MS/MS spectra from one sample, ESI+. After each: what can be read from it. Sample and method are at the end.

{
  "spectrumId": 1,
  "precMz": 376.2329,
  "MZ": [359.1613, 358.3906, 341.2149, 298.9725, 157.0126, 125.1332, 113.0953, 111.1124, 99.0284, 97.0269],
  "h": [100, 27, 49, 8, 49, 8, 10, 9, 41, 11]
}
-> By mass alone: 125.1332 C9H17+. No formula scored well. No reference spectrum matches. Eluted at 3.2 min.

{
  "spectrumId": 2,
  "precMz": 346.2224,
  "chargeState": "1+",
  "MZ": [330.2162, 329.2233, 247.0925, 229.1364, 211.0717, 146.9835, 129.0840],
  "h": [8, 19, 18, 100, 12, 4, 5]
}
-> The ion is C17H32NO6+. This scan alone may not settle the call. Much of the strong signal is not assigned to this ion. Eluted at 3.2 min.

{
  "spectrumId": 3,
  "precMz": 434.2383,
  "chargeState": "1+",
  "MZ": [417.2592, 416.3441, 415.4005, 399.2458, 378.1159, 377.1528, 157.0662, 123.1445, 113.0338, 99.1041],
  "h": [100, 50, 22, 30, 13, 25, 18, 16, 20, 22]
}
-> Ion formula probably C20H36NO9+. This scan alone may not settle the call. Much of the strong signal is not assigned to this ion. Eluted at 4.3 min.

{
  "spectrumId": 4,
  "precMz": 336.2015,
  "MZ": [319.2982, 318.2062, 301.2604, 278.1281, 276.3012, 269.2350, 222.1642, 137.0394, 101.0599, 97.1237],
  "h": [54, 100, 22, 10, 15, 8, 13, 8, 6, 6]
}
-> Ion formula probably C15H30NO7+. Another ion of the same compound would help confirm this. Much of the strong signal is not assigned to this ion. Eluted at 8.8 min.

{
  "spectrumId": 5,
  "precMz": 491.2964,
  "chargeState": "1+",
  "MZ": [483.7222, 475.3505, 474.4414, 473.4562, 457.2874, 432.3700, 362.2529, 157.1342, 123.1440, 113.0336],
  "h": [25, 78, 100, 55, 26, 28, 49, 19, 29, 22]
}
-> By mass alone: 157.1342 C8H17N2O+. No formula scored well. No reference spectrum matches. Eluted at 8.9 min.

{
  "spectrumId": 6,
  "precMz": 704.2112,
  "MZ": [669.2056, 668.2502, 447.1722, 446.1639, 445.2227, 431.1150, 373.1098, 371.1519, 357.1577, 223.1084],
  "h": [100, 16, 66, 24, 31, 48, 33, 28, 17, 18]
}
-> No formula scored well. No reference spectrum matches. Eluted at 12.2 min.

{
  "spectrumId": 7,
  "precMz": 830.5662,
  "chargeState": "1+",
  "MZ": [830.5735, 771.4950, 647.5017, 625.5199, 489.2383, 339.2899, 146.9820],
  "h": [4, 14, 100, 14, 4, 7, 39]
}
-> C46H82NNaO8P+; most likely C46H82NO8P as [M+Na]+. No structure assigned. Class: Glycerophospholipids. Eluted at 19.2 min.
Fragment ions: m/z 830.5735 C46H82NNaO8P+ (precursor); m/z 771.4950 C43H73NaO8P+ loss of C3H9N; m/z 625.5199 C41H69O4+; m/z 489.2383 C25H39NaO6P+; m/z 339.2899 C21H39O3+; m/z 146.9820 C2H5NaO4P+

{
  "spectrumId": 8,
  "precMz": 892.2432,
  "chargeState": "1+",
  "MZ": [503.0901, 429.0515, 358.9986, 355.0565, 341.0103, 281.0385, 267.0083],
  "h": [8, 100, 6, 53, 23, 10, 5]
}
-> Reads as siloxane background ion. This scan alone may not settle the call. Eluted at 24.0 min.

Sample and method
Sample origin: Homo sapiens
Acquired on: LTQ Orbitrap Velos
Time: 8 h
Method: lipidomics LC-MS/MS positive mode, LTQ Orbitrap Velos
Treatment: Ebola virus infection
Material: hepatocarcinoma cell line cells
Extract: chloroform/methanol lipid phase (MPLEx)
Data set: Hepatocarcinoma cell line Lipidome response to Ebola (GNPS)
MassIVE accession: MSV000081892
